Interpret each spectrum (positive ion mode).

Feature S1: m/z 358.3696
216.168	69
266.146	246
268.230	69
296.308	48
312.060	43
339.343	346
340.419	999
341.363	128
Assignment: Best ion formula, uncertain: C22H48NO2+. RT = 1544 s

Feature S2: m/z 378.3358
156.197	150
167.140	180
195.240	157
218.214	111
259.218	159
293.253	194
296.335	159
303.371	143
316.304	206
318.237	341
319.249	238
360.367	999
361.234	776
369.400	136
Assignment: Best ion formula, uncertain: C22H45NNaO2+. Another ion of the same compound would help confirm this. Some main peaks are unassigned, so the spectrum may be mixed. RT = 1594 s

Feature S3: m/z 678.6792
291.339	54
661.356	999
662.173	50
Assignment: Best ion formula, uncertain: C44H88NO3+. This scan alone may not settle the call. Some main peaks are unassigned, so the spectrum may be mixed. RT = 1576 s

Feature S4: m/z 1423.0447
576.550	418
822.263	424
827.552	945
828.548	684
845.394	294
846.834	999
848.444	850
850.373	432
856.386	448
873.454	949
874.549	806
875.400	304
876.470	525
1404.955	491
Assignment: Best ion formula, uncertain: C77H150NO17P2+. Some main peaks are unassigned, so the spectrum may be mixed. RT = 1557 s

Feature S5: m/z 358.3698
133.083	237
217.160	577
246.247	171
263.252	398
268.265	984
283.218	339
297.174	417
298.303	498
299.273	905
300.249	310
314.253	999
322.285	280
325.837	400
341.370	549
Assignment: Best ion formula, uncertain: C22H48NO2+. Some main peaks are unassigned, so the spectrum may be mixed. RT = 1582 s

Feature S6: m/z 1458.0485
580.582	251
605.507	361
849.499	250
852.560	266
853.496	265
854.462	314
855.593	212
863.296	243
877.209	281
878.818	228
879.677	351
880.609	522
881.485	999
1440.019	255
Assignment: Best ion formula, uncertain: C81H151O17P2+. Another ion of the same compound would help confirm this. Some main peaks are unassigned, so the spectrum may be mixed. RT = 1559 s

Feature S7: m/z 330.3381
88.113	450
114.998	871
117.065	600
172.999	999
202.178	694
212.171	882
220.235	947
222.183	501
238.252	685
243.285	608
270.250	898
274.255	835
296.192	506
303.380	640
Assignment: Best ion formula, uncertain: C20H44NO2+. Some main peaks are unassigned, so the spectrum may be mixed. RT = 1561 s

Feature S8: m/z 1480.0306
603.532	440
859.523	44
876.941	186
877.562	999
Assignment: Best ion formula, uncertain: C81H150NaO17P2+. This scan alone may not settle the call. Some main peaks are unassigned, so the spectrum may be mixed. RT = 1557 s

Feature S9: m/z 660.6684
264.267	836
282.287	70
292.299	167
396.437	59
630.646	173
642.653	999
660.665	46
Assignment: Best ion formula, uncertain: C44H86NO2+. This scan alone may not settle the call. RT = 1574 s

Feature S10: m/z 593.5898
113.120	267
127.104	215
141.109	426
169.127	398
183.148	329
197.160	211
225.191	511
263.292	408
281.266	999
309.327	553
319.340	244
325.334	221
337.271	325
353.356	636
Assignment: Best ion formula, uncertain: C39H77O3+. Another ion of the same compound would help confirm this. Some main peaks are unassigned, so the spectrum may be mixed. RT = 1563 s

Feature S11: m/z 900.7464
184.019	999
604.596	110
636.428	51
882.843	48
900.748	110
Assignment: Best ion formula, uncertain: C52H103NO8P+. This scan alone may not settle the call. Some main peaks are unassigned, so the spectrum may be mixed. RT = 1556 s

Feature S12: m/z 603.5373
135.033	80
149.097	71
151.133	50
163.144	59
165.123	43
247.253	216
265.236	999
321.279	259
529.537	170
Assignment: Ion formula C39H71O4+; adduct and structure open. This scan alone may not settle the call. Some main peaks are unassigned, so the spectrum may be mixed. RT = 1552 s

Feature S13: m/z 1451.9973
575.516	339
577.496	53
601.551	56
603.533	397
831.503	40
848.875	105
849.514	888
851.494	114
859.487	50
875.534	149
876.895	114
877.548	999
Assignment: Best ion formula, uncertain: C79H146NaO17P2+. This scan alone may not settle the call. Some main peaks are unassigned, so the spectrum may be mixed. RT = 1539 s

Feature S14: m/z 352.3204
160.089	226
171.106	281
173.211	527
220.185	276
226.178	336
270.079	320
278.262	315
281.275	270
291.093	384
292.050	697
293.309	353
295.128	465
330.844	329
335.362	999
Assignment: Best ion formula, uncertain: C20H43NNaO2+. Another ion of the same compound would help confirm this. Some main peaks are unassigned, so the spectrum may be mixed. RT = 1590 s

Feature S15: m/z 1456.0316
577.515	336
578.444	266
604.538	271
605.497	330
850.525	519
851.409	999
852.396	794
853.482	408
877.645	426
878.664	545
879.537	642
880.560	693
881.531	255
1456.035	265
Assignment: Best ion formula, uncertain: C81H149O17P2+. Another ion of the same compound would help confirm this. Some main peaks are unassigned, so the spectrum may be mixed. RT = 1537 s

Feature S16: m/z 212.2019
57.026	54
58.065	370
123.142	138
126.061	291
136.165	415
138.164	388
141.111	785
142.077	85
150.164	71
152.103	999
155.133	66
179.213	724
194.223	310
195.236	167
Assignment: Best ion formula, uncertain: C13H26NO+. Some main peaks are unassigned, so the spectrum may be mixed. RT = 1567 s

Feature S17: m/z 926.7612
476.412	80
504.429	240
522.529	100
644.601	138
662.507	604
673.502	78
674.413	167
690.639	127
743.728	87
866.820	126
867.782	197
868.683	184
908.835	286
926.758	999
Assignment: Best ion formula, uncertain: C54H105NO8P+. Another ion of the same compound would help confirm this. RT = 1554 s

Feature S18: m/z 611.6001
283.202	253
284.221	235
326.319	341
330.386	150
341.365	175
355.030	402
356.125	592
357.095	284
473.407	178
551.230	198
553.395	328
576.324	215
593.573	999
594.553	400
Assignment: Ion formula C39H79O4+; adduct and structure open. This scan alone may not settle the call. RT = 1566 s

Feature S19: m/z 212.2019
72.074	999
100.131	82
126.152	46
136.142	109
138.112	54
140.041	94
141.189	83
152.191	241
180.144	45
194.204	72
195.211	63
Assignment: Best ion formula, uncertain: C13H26NO+. Some main peaks are unassigned, so the spectrum may be mixed. RT = 1607 s

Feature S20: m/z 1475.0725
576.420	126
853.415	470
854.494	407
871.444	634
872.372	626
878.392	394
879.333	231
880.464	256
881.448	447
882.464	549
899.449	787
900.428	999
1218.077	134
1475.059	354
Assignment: Best ion formula, uncertain: C81H154NO17P2+. This scan alone may not settle the call. Some main peaks are unassigned, so the spectrum may be mixed. RT = 1555 s

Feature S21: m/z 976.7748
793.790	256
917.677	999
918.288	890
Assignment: Best ion formula, uncertain: C56H108NNaO8P+. This scan alone may not settle the call. RT = 1600 s

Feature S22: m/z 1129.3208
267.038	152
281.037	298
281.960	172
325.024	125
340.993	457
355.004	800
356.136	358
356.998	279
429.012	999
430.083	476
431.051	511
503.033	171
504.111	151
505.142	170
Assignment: Reads as siloxane background ion. This scan alone may not settle the call. RT = 1542 s

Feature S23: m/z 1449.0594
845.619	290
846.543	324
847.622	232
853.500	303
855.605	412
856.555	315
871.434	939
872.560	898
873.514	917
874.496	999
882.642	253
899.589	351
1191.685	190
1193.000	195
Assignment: Best ion formula, uncertain: C79H152NO17P2+. Some main peaks are unassigned, so the spectrum may be mixed. RT = 1556 s

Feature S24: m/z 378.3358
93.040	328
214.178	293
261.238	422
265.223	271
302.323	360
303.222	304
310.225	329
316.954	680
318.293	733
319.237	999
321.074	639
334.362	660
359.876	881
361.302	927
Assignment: Ion formula C22H45NNaO2+; adduct and structure open. Another ion of the same compound would help confirm this. Some main peaks are unassigned, so the spectrum may be mixed. RT = 1570 s

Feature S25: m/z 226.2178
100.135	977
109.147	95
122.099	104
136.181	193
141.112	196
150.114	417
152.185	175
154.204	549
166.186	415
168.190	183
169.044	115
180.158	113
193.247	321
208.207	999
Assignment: Best ion formula, uncertain: C14H28NO+. Some main peaks are unassigned, so the spectrum may be mixed. RT = 1578 s

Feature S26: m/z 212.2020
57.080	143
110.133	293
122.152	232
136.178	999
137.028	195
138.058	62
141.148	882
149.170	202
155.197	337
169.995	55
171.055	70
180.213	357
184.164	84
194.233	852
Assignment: Best ion formula, uncertain: C13H26NO+. Some main peaks are unassigned, so the spectrum may be mixed. RT = 1545 s

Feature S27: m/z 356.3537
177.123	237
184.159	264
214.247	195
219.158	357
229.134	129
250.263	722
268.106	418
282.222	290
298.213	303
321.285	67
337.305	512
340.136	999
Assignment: Best ion formula, uncertain: C22H46NO2+. Some main peaks are unassigned, so the spectrum may be mixed. RT = 1553 s

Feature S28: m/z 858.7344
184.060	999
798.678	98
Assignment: Best ion formula, uncertain: C50H101NO7P+. This scan alone may not settle the call. RT = 1548 s

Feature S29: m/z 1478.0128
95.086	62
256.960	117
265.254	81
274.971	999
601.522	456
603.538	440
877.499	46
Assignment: Tentatively the lipid CL 72:5 (C81H148O17P2, [M+Na]+). RT = 1536 s.
Annotated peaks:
- 95.086 C7H11+
- 256.960 C3H8NaO8P2+
- 265.254 C18H33O+
- 274.971 C3H10NaO9P2+

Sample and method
Organism or sample type: Homo sapiens
Acquired on: LTQ Orbitrap Velos
Strain: HEK293T
Time: 48 h
Treatment: viral protein S plasmid
Material: cells
Study: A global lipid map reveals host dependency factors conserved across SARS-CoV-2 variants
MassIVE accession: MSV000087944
